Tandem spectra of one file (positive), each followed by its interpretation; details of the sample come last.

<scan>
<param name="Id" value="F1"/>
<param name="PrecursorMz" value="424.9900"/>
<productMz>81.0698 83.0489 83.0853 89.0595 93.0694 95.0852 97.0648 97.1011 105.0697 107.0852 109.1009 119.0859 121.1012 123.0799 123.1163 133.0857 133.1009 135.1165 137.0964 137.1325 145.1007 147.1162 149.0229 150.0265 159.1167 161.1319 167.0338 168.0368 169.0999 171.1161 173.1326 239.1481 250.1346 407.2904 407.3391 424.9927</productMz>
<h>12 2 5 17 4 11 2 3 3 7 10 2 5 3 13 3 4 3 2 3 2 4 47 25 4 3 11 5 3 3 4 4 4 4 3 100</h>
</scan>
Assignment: By mass alone: 173.1326 C13H17+, 171.1161 C13H15+, 161.1319 C12H17+, 159.1167 C12H15+, 147.1162 C11H15+, 137.1325 C10H17+, 135.1165 C10H15+, 123.1163 C9H15+, 123.0799 C8H11O+, 109.1009 C8H13+, 107.0852 C8H11+, 105.0697 C8H9+, 97.1011 C7H13+, 97.0648 C6H9O+, 95.0852 C7H11+, 93.0694 C7H9+, 89.0595 C4H9O2+, 83.0853 C6H11+, 83.0489 C5H7O+, 81.0698 C6H9+. Often a marker: 89.0595 (polyethylene glycol unit); isomers are possible. tR 11.1 min.

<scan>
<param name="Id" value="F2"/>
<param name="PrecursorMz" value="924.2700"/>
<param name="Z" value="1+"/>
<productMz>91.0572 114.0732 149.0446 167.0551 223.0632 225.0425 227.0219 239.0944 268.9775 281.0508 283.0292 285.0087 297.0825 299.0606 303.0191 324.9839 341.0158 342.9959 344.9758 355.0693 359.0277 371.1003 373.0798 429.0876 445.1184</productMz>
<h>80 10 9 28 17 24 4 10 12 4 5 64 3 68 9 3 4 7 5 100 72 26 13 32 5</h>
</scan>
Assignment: Reads as siloxane background ion. Confidence 0.95. tR 11.2 min.

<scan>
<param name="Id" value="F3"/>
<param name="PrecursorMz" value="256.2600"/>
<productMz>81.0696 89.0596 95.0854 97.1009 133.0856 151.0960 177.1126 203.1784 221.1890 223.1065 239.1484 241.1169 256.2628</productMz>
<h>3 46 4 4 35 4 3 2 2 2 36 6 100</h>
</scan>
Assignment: Unassigned. tR 11.2 min.

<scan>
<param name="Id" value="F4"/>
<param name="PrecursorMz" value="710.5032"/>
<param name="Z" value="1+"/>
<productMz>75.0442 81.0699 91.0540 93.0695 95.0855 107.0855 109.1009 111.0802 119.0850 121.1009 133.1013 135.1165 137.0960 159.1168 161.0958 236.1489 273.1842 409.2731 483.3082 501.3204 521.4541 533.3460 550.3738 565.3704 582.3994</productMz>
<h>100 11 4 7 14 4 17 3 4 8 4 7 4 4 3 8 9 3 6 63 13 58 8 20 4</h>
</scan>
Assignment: By mass alone: 135.1165 C10H15+, 109.1009 C8H13+, 95.0855 C7H11+, 93.0695 C7H9+, 81.0699 C6H9+, 75.0442 C3H7O2+. tR 11.2 min.

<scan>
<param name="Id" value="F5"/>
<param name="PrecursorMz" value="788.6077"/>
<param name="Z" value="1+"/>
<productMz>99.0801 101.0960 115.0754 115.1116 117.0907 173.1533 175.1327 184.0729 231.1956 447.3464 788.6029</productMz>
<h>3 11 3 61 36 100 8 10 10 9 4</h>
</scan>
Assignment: C40H86NO13+; most likely C40H82O13 as [M+NH4]+. No structure assigned. Likely class: Organooxygen compounds. Confidence 0.88. tR 11.3 min.
Chance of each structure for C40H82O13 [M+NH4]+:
CCCCOCC(C)OCC(C)OCC(C)OCC(C)OCC(C)OCC(C)OCC(C)OCC(C)OCC(C)OCC(C)OCC(C)OCC(C)O, p=49%
CCCCOC(C)COC(C)COC(C)COC(C)COC(C)COC(C)COC(C)COC(C)COC(C)COC(C)COC(C)COC(C)CO, p=15%
other, p=36%
Peaks:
101.0960 = C6H13O+
115.1116 = C7H15O+
117.0907 = C6H13O2+
173.1533 = C10H21O2+
175.1327 = C9H19O3+
184.0729 = C9H12O4+•
231.1956 = C13H27O3+
788.6029 = C40H86NO13+ precursor

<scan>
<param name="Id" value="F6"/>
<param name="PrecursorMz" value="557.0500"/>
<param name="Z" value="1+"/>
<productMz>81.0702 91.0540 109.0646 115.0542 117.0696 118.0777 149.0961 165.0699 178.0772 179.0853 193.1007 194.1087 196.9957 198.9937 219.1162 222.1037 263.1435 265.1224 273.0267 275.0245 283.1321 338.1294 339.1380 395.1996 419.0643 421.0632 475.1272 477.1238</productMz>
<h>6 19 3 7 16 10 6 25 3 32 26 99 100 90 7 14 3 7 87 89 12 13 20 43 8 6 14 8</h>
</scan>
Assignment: By mass alone: 165.0699 C13H9+, 149.0961 C10H13O+, 117.0696 C9H9+, 115.0542 C9H7+, 91.0540 C7H7+, 81.0702 C6H9+. Often a marker: 91.0540 (benzyl or tropylium); isomers are possible. tR 11.3 min.

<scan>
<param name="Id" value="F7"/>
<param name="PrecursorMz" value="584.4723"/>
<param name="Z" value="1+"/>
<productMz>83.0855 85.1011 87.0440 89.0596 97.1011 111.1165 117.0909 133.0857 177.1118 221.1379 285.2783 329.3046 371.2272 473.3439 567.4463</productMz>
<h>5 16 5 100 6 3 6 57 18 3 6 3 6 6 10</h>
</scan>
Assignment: Tentatively CCCCCCCCCCCCCCOCCOCCOCCOCCOCCOCCOCCOCCO or a related isomer (C30H62O9, [M+NH4]+). Likely class: Organooxygen compounds. Confidence 0.65. tR 11.3 min.
Chance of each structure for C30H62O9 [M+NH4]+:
CCCCCCCCCCCCCCOCCOCCOCCOCCOCCOCCOCCOCCO, p=65%
other, p=35%
Peaks:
83.0855 = C6H11+
85.1011 = C6H13+
87.0440 = C4H7O2+
89.0596 = C4H9O2+
97.1011 = C7H13+
117.0909 = C6H13O2+
177.1118 = C8H17O4+
285.2783 = C18H37O2+
371.2272 = C16H35O9+
567.4463 = C30H63O9+

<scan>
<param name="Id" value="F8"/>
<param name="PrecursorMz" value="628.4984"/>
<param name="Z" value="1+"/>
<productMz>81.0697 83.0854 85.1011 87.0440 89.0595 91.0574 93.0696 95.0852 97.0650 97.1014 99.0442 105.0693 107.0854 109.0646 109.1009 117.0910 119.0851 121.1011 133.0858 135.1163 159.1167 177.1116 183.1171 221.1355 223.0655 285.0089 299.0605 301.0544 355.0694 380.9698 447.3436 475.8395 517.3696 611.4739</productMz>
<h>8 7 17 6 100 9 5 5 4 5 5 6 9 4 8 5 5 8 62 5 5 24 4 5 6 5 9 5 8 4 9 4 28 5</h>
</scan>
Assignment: Tentatively CCCCCCCCCCCCCCOCCOCCOCCOCCOCCOCCOCCOCCOCCO or a related isomer (C32H66O10, [M+NH4]+). Likely class: Organooxygen compounds. Confidence 0.64. tR 11.3 min.
Chance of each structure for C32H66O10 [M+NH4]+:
CCCCCCCCCCCCCCOCCOCCOCCOCCOCCOCCOCCOCCOCCO, p=64%
other, p=36%
Peaks:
81.0697 = C6H9+
83.0854 = C6H11+
85.1011 = C6H13+
87.0440 = C4H7O2+
89.0595 = C4H9O2+
93.0696 = C7H9+
95.0852 = C7H11+
97.0650 = C6H9O+
97.1014 = C7H13+
99.0442 = C5H7O2+
105.0693 = C8H9+
107.0854 = C8H11+
109.1009 = C8H13+
117.0910 = C6H13O2+
119.0851 = C9H11+
135.1163 = C10H15+
159.1167 = C12H15+
177.1116 = C8H17O4+

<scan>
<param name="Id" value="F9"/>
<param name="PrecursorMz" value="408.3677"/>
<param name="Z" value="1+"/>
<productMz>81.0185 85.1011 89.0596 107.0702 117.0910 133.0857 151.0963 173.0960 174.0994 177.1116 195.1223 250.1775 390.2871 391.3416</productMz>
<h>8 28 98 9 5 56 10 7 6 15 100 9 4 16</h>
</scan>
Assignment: Tentatively 2-[2-[2-(2-tetradecoxyethoxy)ethoxy]ethoxy]ethanol, CCCCCCCCCCCCCCOCCOCCOCCOCCO or a related isomer (C22H46O5, [M+NH4]+). Likely class: Organooxygen compounds. Confidence 0.67. tR 11.3 min.
Chance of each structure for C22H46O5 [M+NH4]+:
2-[2-[2-(2-tetradecoxyethoxy)ethoxy]ethoxy]ethanol, CCCCCCCCCCCCCCOCCOCCOCCOCCO, p=67%
other, p=33%
Peaks:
81.0185 = CH5O4+
85.1011 = C6H13+
107.0702 = C4H11O3+
117.0910 = C6H13O2+
151.0963 = C6H15O4+
195.1223 = C8H19O5+
391.3416 = C22H47O5+

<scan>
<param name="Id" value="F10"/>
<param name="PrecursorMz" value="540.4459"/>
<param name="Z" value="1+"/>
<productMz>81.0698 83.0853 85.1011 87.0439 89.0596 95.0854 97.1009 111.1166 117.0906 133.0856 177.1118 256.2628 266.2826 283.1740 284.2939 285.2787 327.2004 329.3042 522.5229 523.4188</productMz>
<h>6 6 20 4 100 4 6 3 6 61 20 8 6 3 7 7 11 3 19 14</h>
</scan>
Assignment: Tentatively CCCCCCCCCCCCCCOCCOCCOCCOCCOCCOCCOCCO or a related isomer (C28H58O8, [M+NH4]+). Likely class: Organooxygen compounds. Confidence 0.52. tR 11.3 min.
Chance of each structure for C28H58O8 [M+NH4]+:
CCCCCCCCCCCCCCOCCOCCOCCOCCOCCOCCOCCO, p=52%
other, p=48%
Peaks:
81.0698 = C6H9+
83.0853 = C6H11+
85.1011 = C6H13+
95.0854 = C7H11+
97.1009 = C7H13+
117.0906 = C6H13O2+
256.2628 = C16H34NO+
284.2939 = C18H38NO+
285.2787 = C18H37O2+
327.2004 = C14H31O8+
523.4188 = C28H59O8+

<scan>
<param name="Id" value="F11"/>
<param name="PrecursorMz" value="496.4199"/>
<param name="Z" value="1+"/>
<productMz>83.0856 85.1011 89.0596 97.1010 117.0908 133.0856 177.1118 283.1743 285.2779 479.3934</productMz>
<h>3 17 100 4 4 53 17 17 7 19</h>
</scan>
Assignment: Tentatively 3,6,9,12,15,18-Hexaoxadotriacontan-1-ol, CCCCCCCCCCCCCCOCCOCCOCCOCCOCCOCCO or a related isomer (C26H54O7, [M+NH4]+). Likely class: Organooxygen compounds. Confidence 0.59. tR 11.3 min.
Chance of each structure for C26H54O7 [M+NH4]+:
3,6,9,12,15,18-Hexaoxadotriacontan-1-ol, CCCCCCCCCCCCCCOCCOCCOCCOCCOCCOCCO, p=59%
other, p=41%
Peaks:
85.1011 = C6H13+
97.1010 = C7H13+
283.1743 = C12H27O7+
479.3934 = C26H55O7+

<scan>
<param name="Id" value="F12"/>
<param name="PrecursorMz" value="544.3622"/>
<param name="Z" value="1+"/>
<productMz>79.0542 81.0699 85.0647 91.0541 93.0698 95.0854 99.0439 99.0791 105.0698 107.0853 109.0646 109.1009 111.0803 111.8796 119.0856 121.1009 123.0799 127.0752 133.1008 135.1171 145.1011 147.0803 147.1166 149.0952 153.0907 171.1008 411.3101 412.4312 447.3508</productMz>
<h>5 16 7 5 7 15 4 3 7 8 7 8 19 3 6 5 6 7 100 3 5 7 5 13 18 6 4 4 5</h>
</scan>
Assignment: C32H50NO6+; most likely C32H46O6 as [M+NH4]+. No structure assigned. Confidence 0.70. tR 11.3 min.
Peaks:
79.0542 = C6H7+
81.0699 = C6H9+
85.0647 = C5H9O+
91.0541 = C7H7+
93.0698 = C7H9+
95.0854 = C7H11+
105.0698 = C8H9+
107.0853 = C8H11+
109.0646 = C7H9O+
109.1009 = C8H13+
111.0803 = C7H11O+
119.0856 = C9H11+
123.0799 = C8H11O+
127.0752 = C7H11O2+
147.0803 = C10H11O+
147.1166 = C11H15+
149.0952 = C10H13O+
153.0907 = C9H13O2+
171.1008 = C9H15O3+

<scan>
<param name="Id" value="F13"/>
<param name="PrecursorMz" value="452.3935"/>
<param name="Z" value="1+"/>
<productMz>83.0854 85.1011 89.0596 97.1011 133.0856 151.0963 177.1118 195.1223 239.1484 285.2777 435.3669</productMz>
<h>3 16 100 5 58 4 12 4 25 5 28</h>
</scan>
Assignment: Tentatively CCCCCCCCCCCCCCOCCOCCOCCOCCOCCO or a related isomer (C24H50O6, [M+NH4]+). Likely class: Organooxygen compounds. Confidence 0.54. tR 11.3 min.
Chance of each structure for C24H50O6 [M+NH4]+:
CCCCCCCCCCCCCCOCCOCCOCCOCCOCCO, p=54%
other, p=46%
Peaks:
85.1011 = C6H13+
97.1011 = C7H13+
151.0963 = C6H15O4+
239.1484 = C10H23O6+
435.3669 = C24H51O6+

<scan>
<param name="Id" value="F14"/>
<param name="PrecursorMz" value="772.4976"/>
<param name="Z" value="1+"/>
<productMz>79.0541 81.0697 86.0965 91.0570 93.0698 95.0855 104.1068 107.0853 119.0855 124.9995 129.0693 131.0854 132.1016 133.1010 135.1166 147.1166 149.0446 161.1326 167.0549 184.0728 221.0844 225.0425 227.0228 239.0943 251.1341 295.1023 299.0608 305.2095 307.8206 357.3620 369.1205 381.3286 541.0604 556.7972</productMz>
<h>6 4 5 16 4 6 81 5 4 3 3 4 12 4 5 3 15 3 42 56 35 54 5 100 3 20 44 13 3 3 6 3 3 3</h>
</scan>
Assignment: By mass alone: 149.0446 C5H9O5+, 135.1166 C10H15+, 132.1016 C6H14NO2+, 107.0853 C8H11+, 104.1068 C5H14NO+, 95.0855 C7H11+, 79.0541 C6H7+. Often a marker: 104.1068 (choline); isomers are possible. tR 11.3 min.

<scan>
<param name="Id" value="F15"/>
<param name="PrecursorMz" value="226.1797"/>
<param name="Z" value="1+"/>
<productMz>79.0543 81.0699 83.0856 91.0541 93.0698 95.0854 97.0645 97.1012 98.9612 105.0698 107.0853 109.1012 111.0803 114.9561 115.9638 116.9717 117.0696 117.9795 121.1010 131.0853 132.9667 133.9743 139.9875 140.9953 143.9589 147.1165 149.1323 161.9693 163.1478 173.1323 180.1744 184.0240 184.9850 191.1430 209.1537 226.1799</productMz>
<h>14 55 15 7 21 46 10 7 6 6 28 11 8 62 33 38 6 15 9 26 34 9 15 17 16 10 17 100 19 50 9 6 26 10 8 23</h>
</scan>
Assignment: Best ion formula, uncertain: C13H24NO2+. Much of the strong signal is not assigned to this ion. tR 11.3 min.
